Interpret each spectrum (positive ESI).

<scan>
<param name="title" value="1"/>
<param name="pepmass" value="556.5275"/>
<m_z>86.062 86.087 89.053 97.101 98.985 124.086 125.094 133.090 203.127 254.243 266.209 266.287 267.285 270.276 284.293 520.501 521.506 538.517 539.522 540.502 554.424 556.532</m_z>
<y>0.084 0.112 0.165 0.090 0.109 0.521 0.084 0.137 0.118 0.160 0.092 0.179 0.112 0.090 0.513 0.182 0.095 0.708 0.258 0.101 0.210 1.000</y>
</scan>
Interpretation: Ion formula C34H70NO4+; adduct and structure open. A better scan would help confirm this. Observed at 9.4 min.

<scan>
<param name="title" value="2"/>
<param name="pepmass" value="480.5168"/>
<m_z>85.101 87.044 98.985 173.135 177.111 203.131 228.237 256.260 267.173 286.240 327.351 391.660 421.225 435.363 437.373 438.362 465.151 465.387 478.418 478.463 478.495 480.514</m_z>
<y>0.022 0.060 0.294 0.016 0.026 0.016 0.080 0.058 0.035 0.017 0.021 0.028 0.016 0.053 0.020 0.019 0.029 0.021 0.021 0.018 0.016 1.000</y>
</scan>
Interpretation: Ion formula probably C32H66NO+. A better scan would help confirm this. Observed at 9.5 min.

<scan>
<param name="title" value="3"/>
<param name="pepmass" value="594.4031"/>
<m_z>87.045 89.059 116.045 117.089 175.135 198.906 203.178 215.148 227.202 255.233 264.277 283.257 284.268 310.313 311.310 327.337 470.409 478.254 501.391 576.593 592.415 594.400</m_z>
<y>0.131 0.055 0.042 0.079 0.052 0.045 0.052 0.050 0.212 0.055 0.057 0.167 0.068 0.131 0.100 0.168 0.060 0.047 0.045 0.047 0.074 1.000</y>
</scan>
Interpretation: Low-mass fragments fit 89.059 C4H9O2+, 87.045 C4H7O2+. Possible markers: 89.059 (polyethylene glycol unit). No confident formula. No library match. Observed at 9.5 min.

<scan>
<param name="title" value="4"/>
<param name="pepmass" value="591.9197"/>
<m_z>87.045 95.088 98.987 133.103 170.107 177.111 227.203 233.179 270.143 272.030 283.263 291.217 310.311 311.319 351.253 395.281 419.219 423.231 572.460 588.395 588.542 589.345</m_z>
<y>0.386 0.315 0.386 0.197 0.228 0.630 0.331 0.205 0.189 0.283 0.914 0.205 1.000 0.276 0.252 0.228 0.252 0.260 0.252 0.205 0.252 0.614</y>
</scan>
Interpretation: No confident formula. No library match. Observed at 9.5 min.

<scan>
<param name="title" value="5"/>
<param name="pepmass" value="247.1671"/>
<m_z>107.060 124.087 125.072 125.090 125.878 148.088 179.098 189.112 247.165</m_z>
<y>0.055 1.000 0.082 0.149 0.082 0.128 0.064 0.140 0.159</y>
<label>"C6H7N2+" "C6H10N3+" "" "" "" "" "" "C10H13N4+ (loss of C2H6N2)" "C12H19N6+ precursor"</label>
</scan>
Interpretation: Ion formula probably C12H19N6+. Observed at 9.6 min.

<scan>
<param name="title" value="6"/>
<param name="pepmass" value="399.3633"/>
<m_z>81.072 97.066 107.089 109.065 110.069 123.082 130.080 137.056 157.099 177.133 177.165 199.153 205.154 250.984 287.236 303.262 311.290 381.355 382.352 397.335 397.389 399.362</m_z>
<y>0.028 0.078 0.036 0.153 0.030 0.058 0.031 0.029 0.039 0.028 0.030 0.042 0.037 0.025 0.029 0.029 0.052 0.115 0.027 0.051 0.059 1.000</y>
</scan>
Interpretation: Ion formula C28H47O+; adduct and structure open. A better scan would help confirm this. Observed at 9.6 min.

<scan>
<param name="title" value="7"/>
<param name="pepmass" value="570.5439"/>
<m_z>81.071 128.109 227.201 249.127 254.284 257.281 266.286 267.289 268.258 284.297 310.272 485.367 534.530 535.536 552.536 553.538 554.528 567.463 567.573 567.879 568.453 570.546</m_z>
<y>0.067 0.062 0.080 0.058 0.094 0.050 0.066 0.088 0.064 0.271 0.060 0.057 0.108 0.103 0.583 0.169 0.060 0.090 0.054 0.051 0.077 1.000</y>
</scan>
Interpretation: Ion formula probably C35H72NO4+. A better scan would help confirm this. Observed at 9.6 min.

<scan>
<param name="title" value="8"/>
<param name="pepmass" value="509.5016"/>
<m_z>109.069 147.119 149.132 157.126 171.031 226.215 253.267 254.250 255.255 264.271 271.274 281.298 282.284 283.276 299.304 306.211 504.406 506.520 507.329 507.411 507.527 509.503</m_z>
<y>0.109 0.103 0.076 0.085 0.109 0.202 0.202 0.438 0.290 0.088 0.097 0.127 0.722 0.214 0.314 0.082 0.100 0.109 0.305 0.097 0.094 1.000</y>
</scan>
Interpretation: Ion formula probably C32H65N2O2+. A better scan would help confirm this. Observed at 9.7 min.

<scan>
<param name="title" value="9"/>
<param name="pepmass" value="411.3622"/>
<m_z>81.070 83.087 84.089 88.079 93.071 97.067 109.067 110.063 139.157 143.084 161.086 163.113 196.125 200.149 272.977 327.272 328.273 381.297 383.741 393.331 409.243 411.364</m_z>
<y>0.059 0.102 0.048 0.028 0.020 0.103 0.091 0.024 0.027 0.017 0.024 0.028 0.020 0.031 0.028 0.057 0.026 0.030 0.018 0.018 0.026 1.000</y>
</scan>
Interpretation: Ion formula probably C29H47O+. A better scan would help confirm this. Observed at 9.7 min.

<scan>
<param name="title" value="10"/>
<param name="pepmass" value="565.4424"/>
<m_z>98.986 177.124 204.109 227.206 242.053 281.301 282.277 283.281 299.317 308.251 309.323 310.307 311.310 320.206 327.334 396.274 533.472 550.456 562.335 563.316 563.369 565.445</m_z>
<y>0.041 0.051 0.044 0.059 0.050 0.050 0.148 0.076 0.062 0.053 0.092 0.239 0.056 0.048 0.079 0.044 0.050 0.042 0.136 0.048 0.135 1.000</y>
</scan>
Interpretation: Ion formula probably C32H62NaO6+. This ion alone may not settle the call. Observed at 9.7 min.

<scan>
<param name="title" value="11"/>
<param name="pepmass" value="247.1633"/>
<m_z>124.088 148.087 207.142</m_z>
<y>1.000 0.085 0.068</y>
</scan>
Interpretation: Ion formula probably C11H23N2O4+. A better scan would help confirm this. Observed at 9.9 min.

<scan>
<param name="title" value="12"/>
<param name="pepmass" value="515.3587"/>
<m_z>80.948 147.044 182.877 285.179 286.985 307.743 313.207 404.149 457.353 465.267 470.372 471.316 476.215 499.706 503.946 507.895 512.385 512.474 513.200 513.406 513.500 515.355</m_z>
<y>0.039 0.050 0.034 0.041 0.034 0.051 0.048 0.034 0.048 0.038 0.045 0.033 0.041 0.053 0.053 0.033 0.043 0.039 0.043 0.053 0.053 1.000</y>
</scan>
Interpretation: Ion formula probably C28H51O8+. A better scan would help confirm this. Observed at 10.1 min.

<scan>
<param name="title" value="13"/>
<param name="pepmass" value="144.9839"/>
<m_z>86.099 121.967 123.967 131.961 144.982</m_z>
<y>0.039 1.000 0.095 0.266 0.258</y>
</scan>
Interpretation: Ion formula probably C5H2N2NaS+. A better scan would help confirm this. Some main peaks are unassigned, so the spectrum may be mixed. Observed at 10.2 min.

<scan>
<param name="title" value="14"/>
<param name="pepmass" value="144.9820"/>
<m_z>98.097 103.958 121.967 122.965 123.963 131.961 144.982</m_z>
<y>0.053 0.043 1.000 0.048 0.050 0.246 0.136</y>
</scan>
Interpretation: Reads as inorganic or metal-containing ion. Observed at 10.2 min.

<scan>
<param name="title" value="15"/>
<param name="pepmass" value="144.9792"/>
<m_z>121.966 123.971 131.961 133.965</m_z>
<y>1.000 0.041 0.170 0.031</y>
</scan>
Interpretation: Reads as inorganic or metal-containing ion. A better scan would help confirm this. Observed at 10.2 min.

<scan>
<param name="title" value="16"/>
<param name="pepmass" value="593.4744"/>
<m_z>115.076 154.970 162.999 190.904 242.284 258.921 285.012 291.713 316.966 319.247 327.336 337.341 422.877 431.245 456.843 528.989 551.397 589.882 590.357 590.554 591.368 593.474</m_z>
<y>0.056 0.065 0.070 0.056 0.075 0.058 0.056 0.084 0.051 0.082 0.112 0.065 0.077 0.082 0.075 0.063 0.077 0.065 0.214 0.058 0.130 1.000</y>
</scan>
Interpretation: Ion formula probably C36H65O6+. A better scan would help confirm this. Observed at 10.2 min.

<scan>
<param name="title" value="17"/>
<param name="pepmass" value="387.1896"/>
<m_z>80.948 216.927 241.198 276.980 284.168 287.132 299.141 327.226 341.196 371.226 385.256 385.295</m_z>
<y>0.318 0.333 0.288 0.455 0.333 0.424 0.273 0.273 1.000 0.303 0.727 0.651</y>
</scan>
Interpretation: Ion formula probably C21H27N2O5+. A better scan would help confirm this. Observed at 10.3 min.

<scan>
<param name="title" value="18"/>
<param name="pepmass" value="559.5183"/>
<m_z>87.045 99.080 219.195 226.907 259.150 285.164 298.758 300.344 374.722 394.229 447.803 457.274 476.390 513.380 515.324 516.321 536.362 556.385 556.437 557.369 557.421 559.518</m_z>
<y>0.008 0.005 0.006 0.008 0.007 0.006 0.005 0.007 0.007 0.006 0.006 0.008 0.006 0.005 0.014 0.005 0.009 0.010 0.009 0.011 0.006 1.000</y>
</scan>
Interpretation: Ion formula probably C34H68N2NaO2+. This ion alone may not settle the call. Observed at 10.4 min.

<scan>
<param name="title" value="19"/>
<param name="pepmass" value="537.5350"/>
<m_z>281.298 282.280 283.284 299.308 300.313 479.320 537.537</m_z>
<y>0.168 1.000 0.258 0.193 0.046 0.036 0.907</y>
<label>"" "C18H36NO+" "" "" "" "" "C34H69N2O2+ precursor"</label>
</scan>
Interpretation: Ion C34H69N2O2+, likely [M+H]+ of C34H68N2O2; structure open. A better scan would help confirm this. Observed at 10.4 min.
Ranked candidates for C34H68N2O2 [M+H]+: N-[2-(hexadecanoylamino)ethyl]hexadecanamide, CCCCCCCCCCCCCCCC(=O)NCCNC(=O)CCCCCCCCCCCCCCC (0.16); 2-hexyl-N-[2-(2-hexyldecanoylamino)ethyl]decanamide, CCCCCCCCC(CCCCCC)C(=O)NCCNC(=O)C(CCCCCC)CCCCCCCC (0.03); none of these (0.81)

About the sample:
Sample origin: Homo sapiens
Acquired on: maXis
Study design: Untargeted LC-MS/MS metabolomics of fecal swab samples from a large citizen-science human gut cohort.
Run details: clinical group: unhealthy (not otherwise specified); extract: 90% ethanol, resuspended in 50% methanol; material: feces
Dataset: AmericanGut3K dataset
